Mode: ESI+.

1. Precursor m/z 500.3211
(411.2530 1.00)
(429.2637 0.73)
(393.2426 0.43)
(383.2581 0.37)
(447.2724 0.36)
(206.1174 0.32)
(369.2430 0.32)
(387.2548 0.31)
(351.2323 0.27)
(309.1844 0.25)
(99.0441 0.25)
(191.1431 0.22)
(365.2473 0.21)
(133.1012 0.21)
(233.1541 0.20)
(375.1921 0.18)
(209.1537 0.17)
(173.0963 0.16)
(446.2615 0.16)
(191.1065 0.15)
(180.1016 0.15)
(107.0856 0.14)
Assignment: Best ion formula, uncertain: C26H46NO8+. Confidence 0.81. It comes off at 199 s.
Assigned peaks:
  447.2724 C26H39O6+
  429.2637 C26H37O5+
  411.2530 C26H35O4+
  387.2548 C24H35O4+
  383.2581 C25H35O3+
  369.2430 C24H33O3+
  365.2473 C25H33O2+
  351.2323 C24H31O2+
  233.1541 C15H21O2+
  209.1537 C13H21O2+
  206.1174 C12H16NO2+
  191.1431 C13H19O+
  191.1065 C12H15O2+
  180.1016 C10H14NO2+
  173.0963 C12H13O+
  107.0856 C8H11+
  99.0441 C5H7O2+

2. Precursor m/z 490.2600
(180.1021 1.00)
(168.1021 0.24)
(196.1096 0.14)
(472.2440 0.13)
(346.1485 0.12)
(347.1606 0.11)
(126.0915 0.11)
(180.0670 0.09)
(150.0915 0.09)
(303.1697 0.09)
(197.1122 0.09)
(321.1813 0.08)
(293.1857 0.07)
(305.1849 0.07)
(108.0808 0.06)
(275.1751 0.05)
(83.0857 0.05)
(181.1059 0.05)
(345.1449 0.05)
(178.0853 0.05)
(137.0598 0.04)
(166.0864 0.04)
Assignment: Fragments with one fitting formula: 108.0808 C7H10N+, 83.0857 C6H11+. No formula scored well. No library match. It comes off at 188 s.

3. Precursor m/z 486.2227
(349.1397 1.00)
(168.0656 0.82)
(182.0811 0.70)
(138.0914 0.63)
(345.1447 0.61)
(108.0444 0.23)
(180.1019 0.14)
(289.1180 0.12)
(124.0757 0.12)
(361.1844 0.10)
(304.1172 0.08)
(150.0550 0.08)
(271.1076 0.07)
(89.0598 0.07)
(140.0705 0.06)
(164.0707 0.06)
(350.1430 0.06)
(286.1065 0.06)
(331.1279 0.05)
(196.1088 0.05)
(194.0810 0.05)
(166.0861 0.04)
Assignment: Fragments with one fitting formula: 89.0598 C4H9O2+. Formula candidates: C23H37NO8P+ (score 0.10, explains 96%). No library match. It comes off at 184 s.

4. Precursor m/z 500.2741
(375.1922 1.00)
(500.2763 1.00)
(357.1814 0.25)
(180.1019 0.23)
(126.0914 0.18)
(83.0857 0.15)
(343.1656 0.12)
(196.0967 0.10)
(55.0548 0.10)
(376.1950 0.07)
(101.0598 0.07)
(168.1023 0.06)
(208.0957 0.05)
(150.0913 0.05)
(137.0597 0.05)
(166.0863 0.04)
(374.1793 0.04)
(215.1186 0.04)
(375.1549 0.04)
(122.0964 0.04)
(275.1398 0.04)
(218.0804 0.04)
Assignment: Fragments with one fitting formula: 83.0857 C6H11+, 55.0548 C4H7+. Formula candidates: C27H38N3O6+ (score 0.09, explains 93%). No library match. It comes off at 189 s.

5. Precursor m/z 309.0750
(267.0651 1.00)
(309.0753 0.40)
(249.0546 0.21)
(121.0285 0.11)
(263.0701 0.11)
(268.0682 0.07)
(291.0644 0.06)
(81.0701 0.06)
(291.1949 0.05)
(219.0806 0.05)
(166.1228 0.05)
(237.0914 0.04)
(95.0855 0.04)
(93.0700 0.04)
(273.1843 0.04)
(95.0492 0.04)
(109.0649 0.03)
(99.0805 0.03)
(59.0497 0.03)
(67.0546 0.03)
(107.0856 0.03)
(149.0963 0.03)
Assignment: Likely formula C18H12O5 ([M+H]+, ion C18H13O5+). Confidence 0.70. It comes off at 179 s.
Assigned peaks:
  309.0753 C18H13O5+ precursor
  291.0644 C18H11O4+
  267.0651 C16H11O4+
  263.0701 C17H11O3+
  249.0546 C16H9O3+
  237.0914 C16H13O2+
  219.0806 C16H11O+
  121.0285 C7H5O2+

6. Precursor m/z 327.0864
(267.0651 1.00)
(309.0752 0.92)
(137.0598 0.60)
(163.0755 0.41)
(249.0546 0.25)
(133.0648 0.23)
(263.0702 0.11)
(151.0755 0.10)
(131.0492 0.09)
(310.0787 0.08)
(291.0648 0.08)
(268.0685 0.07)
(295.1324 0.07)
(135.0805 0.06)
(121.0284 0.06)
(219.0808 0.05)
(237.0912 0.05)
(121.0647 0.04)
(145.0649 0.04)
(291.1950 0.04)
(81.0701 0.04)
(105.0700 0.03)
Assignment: Likely formula C18H14O6 ([M+H]+, ion C18H15O6+). Confidence 0.82. It comes off at 179 s.
Assigned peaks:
  309.0752 C18H13O5+
  291.0648 C18H11O4+
  267.0651 C16H11O4+
  263.0702 C17H11O3+
  249.0546 C16H9O3+
  237.0912 C16H13O2+
  219.0808 C16H11O+
  163.0755 C10H11O2+
  145.0649 C10H9O+
  137.0598 C8H9O2+
  133.0648 C9H9O+
  131.0492 C9H7O+
  121.0647 C8H9O+
  121.0284 C7H5O2+

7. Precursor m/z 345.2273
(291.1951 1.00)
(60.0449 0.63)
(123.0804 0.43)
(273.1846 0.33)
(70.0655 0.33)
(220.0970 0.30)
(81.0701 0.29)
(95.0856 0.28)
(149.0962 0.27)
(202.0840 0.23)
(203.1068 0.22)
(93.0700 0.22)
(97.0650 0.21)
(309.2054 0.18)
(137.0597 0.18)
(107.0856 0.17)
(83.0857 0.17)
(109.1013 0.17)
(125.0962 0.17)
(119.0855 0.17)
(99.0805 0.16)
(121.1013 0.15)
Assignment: Neutral losses: 2 H2O to 309.2054, 3 H2O to 291.1951. Fragments with one fitting formula: 119.0855 C9H11+, 109.1013 C8H13+, 107.0856 C8H11+, 95.0856 C7H11+, 93.0700 C7H9+, 83.0857 C6H11+, 81.0701 C6H9+, 70.0655 C4H8N+, 60.0449 C2H6NO+. Formula candidates: C19H29N4O2+ (score 0.13, explains 100%). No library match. It comes off at 194 s.

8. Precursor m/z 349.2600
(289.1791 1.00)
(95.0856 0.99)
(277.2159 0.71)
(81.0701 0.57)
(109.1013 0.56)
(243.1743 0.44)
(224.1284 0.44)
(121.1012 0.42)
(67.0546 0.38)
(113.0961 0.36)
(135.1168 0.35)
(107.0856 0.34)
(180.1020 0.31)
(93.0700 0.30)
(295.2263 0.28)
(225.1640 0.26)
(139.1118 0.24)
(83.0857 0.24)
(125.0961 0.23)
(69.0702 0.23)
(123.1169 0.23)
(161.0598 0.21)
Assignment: Likely formula C18H36O6 ([M+H]+, ion C18H37O6+). Likely class: Fatty Acyls. Confidence 0.97. It comes off at 193 s.
Assigned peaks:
  295.2263 C18H31O3+
  277.2159 C18H29O2+
  139.1118 C9H15O+
  125.0961 C8H13O+
  123.1169 C9H15+
  113.0961 C7H13O+
  109.1013 C8H13+
  107.0856 C8H11+
  95.0856 C7H11+
  93.0700 C7H9+
  83.0857 C6H11+
  81.0701 C6H9+
  69.0702 C5H9+
  67.0546 C5H7+

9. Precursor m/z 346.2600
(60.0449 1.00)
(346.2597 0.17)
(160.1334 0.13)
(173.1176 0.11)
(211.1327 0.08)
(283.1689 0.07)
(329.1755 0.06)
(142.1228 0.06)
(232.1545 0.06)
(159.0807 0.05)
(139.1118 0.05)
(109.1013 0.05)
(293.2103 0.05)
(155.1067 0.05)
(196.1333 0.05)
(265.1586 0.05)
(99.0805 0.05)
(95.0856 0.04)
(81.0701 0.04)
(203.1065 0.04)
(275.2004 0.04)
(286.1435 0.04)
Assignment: Best ion formula, uncertain: C18H36NO5+. A better scan would help confirm this. Confidence 0.64. It comes off at 196 s.
Assigned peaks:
  346.2597 C18H36NO5+ precursor
  293.2103 C18H29O3+
  232.1545 C11H22NO4+
  173.1176 C9H17O3+
  160.1334 C8H18NO2+
  159.0807 C11H11O+
  155.1067 C9H15O2+
  139.1118 C9H15O+
  109.1013 C8H13+
  99.0805 C6H11O+
  95.0856 C7H11+
  81.0701 C6H9+

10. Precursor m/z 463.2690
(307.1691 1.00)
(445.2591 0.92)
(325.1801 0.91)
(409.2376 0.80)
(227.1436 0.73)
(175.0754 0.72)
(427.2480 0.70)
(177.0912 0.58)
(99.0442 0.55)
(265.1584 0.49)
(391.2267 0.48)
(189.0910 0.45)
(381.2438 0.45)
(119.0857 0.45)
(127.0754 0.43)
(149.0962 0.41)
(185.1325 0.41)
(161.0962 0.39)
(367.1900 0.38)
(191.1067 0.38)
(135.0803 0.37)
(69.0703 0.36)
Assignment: Best ion formula, uncertain: C26H39O7+. Confidence 0.89. It comes off at 197 s.
Assigned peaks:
  445.2591 C26H37O6+
  427.2480 C26H35O5+
  409.2376 C26H33O4+
  391.2267 C26H31O3+
  381.2438 C25H33O3+
  367.1900 C23H27O4+
  227.1436 C16H19O+
  191.1067 C12H15O2+
  189.0910 C12H13O2+
  185.1325 C14H17+
  177.0912 C11H13O2+
  175.0754 C11H11O2+
  161.0962 C11H13O+
  149.0962 C10H13O+
  135.0803 C9H11O+
  127.0754 C7H11O2+
  119.0857 C9H11+
  99.0442 C5H7O2+
  69.0703 C5H9+

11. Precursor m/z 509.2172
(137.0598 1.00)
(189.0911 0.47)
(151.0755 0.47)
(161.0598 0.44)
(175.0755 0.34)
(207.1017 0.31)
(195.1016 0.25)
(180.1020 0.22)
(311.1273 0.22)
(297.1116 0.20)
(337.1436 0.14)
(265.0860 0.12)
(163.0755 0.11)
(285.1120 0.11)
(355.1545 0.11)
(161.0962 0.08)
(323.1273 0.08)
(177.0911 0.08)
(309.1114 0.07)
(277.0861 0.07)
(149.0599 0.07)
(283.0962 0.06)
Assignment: Likely formula C29H32O8 ([M+H]+, ion C29H33O8+). Confidence 0.84. It comes off at 186 s.
Assigned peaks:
  355.1545 C21H23O5+
  337.1436 C21H21O4+
  323.1273 C20H19O4+
  311.1273 C19H19O4+
  309.1114 C19H17O4+
  297.1116 C18H17O4+
  285.1120 C17H17O4+
  283.0962 C17H15O4+
  277.0861 C18H13O3+
  265.0860 C17H13O3+
  207.1017 C12H15O3+
  195.1016 C11H15O3+
  189.0911 C12H13O2+
  177.0911 C11H13O2+
  175.0755 C11H11O2+
  163.0755 C10H11O2+
  161.0962 C11H13O+
  161.0598 C10H9O2+
  151.0755 C9H11O2+
  149.0599 C9H9O2+
  137.0598 C8H9O2+

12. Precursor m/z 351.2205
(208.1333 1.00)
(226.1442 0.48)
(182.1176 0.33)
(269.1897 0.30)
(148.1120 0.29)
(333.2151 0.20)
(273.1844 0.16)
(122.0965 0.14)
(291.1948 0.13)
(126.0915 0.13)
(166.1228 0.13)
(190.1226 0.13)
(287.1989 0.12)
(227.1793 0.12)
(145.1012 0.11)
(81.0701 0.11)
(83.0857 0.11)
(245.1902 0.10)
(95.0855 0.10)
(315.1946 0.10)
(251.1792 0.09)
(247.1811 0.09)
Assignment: Fragments with one fitting formula: 148.1120 C10H14N+, 145.1012 C11H13+, 122.0965 C8H12N+, 95.0855 C7H11+, 83.0857 C6H11+, 81.0701 C6H9+. No formula scored well. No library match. It comes off at 199 s.

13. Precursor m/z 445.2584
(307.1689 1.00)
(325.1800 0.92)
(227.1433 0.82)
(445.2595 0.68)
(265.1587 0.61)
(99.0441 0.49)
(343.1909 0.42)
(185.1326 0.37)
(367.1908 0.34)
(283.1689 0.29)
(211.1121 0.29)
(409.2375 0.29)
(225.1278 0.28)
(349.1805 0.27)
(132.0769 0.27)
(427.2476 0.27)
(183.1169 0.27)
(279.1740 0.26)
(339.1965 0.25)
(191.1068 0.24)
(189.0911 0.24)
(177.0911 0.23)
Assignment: Best ion formula, uncertain: C26H37O6+. Confidence 0.74. It comes off at 196 s.
Assigned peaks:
  445.2595 C26H37O6+ precursor
  427.2476 C26H35O5+
  409.2375 C26H33O4+
  367.1908 C23H27O4+
  349.1805 C23H25O3+
  343.1909 C21H27O4+
  339.1965 C22H27O3+
  325.1800 C21H25O3+
  283.1689 C19H23O2+
  279.1740 C20H23O+
  265.1587 C19H21O+
  227.1433 C16H19O+
  225.1278 C16H17O+
  211.1121 C15H15O+
  191.1068 C12H15O2+
  189.0911 C12H13O2+
  185.1326 C14H17+
  183.1169 C14H15+
  177.0911 C11H13O2+
  99.0441 C5H7O2+

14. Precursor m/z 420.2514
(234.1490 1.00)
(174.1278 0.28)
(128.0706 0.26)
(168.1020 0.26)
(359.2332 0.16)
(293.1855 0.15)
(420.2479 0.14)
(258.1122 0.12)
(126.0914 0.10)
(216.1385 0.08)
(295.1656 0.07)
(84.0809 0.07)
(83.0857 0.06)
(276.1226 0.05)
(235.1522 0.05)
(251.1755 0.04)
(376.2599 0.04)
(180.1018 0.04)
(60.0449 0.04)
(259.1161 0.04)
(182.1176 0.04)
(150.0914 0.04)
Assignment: Best ion formula, uncertain: C22H34N3O5+. Confidence 0.76. It comes off at 185 s.
Assigned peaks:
  420.2479 C22H34N3O5+ precursor
  376.2599 C21H34N3O3+
  359.2332 C21H31N2O3+
  295.1656 C15H23N2O4+
  293.1855 C16H25N2O3+
  276.1226 C15H18NO4+
  258.1122 C15H16NO3+
  251.1755 C14H23N2O2+
  234.1490 C14H20NO2+
  216.1385 C14H18NO+
  182.1176 C10H16NO2+
  180.1018 C10H14NO2+
  174.1278 C12H16N+
  168.1020 C9H14NO2+
  128.0706 C6H10NO2+
  126.0914 C7H12NO+
  84.0809 C5H10N+
  83.0857 C6H11+
  60.0449 C2H6NO+

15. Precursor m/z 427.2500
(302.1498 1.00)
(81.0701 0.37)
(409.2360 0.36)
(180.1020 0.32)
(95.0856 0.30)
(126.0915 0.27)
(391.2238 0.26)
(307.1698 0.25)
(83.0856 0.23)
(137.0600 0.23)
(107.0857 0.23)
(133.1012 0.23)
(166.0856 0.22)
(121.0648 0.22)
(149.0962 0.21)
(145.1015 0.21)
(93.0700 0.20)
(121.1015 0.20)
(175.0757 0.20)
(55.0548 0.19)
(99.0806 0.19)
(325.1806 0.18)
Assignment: Fragments with one fitting formula: 145.1015 C11H13+, 107.0857 C8H11+, 95.0856 C7H11+, 93.0700 C7H9+, 83.0856 C6H11+, 81.0701 C6H9+, 55.0548 C4H7+. No formula scored well. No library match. It comes off at 197 s.

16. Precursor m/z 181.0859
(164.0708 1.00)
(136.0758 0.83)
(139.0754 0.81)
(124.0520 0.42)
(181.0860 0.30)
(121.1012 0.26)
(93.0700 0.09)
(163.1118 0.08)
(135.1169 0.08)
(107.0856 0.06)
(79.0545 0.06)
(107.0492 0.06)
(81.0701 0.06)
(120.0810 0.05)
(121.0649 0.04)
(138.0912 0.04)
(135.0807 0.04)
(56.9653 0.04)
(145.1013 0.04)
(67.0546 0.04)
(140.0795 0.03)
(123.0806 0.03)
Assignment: Likely formula C10H12O3 ([M+H]+, ion C10H13O3+). It comes off at 179 s.

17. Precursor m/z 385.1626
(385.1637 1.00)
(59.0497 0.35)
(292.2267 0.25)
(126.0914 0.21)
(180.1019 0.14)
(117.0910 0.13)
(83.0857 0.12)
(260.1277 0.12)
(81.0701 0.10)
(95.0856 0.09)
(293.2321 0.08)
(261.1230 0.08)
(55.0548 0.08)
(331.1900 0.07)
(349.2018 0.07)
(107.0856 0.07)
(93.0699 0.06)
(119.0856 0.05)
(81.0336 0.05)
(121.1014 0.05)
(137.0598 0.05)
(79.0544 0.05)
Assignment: Fragments with one fitting formula: 119.0856 C9H11+, 107.0856 C8H11+, 95.0856 C7H11+, 93.0699 C7H9+, 83.0857 C6H11+, 81.0701 C6H9+, 79.0544 C6H7+, 59.0497 C3H7O+, 55.0548 C4H7+. No formula scored well. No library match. It comes off at 192 s.

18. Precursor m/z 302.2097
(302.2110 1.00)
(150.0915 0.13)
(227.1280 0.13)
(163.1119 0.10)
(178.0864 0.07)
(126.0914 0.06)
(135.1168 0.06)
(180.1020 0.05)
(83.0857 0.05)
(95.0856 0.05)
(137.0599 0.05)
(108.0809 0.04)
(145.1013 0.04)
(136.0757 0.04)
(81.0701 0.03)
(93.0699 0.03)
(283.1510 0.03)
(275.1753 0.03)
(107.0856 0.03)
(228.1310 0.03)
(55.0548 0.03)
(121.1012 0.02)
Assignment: Fragments with one fitting formula: 145.1013 C11H13+, 108.0809 C7H10N+, 107.0856 C8H11+, 95.0856 C7H11+, 93.0699 C7H9+, 83.0857 C6H11+, 81.0701 C6H9+, 55.0548 C4H7+. No formula scored well. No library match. It comes off at 190 s.

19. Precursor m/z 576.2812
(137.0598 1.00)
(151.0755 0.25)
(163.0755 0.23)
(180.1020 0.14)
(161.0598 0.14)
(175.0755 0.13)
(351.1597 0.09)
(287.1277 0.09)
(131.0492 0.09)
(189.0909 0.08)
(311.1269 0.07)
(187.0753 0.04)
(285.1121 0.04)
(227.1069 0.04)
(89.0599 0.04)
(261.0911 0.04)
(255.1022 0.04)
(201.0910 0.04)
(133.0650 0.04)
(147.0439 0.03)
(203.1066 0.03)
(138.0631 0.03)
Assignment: Tentatively COc1cc(CC(CO)C(CO)Cc2ccc(OC(CO)C(O)c3ccc(O)c(OC)c3)c(OC)c2)ccc1O or a related isomer (C30H38O10, [M+NH4]+). Likely class: Dibenzylbutane lignans. Confidence 0.52. It comes off at 183 s.
Structure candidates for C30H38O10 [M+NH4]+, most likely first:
  COc1cc(CC(CO)C(CO)Cc2ccc(OC(CO)C(O)c3ccc(O)c(OC)c3)c(OC)c2)ccc1O 33%
  other 67%
Assigned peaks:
  351.1597 C22H23O4+
  311.1269 C19H19O4+
  287.1277 C17H19O4+
  285.1121 C17H17O4+
  227.1069 C15H15O2+
  189.0909 C12H13O2+
  187.0753 C12H11O2+
  180.1020 C10H14NO2+
  175.0755 C11H11O2+
  163.0755 C10H11O2+
  161.0598 C10H9O2+
  151.0755 C9H11O2+
  137.0598 C8H9O2+
  131.0492 C9H7O+

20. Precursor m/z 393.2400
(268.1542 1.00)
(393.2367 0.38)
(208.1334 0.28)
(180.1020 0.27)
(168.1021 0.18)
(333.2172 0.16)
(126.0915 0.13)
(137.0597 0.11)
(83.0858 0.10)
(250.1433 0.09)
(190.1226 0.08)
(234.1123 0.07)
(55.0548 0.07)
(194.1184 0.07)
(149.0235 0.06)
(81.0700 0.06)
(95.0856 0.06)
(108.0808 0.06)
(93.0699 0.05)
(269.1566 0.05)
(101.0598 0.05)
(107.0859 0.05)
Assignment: Fragments with one fitting formula: 108.0808 C7H10N+, 95.0856 C7H11+, 93.0699 C7H9+, 83.0858 C6H11+, 81.0700 C6H9+, 55.0548 C4H7+. Formula candidates: C21H33N2O5+ (score 0.09, explains 97%). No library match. It comes off at 198 s.

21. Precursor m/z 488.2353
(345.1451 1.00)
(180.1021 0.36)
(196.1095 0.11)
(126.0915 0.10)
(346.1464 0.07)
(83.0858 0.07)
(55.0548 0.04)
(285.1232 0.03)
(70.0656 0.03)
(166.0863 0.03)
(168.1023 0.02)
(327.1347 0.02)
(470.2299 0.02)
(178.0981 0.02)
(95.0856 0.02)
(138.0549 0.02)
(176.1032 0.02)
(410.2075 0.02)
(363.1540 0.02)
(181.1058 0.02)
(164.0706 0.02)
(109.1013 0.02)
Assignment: Best ion formula, uncertain: C25H34N3O7+. Confidence 0.68. It comes off at 195 s.
Assigned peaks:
  345.1451 C18H21N2O5+
  180.1021 C10H14NO2+
  126.0915 C7H12NO+
  83.0858 C6H11+

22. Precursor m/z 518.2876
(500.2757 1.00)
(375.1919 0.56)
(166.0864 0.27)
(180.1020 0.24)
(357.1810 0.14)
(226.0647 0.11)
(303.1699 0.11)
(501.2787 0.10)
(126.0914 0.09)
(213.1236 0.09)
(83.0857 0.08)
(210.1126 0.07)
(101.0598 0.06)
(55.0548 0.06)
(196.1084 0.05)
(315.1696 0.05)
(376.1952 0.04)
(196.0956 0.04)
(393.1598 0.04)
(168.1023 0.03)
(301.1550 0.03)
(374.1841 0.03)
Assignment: Neutral losses: H2O to 500.2757. Fragments with one fitting formula: 83.0857 C6H11+, 55.0548 C4H7+. Formula candidates: C27H40N3O7+ (score 0.16, explains 90%). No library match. It comes off at 194 s.

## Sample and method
Sample origin: Homo sapiens
Acquired on: Q Exactive
Preparation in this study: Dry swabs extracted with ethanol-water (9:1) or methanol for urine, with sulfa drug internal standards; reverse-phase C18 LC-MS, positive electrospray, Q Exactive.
Sample metadata: extract: ethanol-water (9:1); clinical group: healthy; material: feces; method: C18 positive ESI, Q Exactive
Dataset: Amerindians UrbanizationGradient
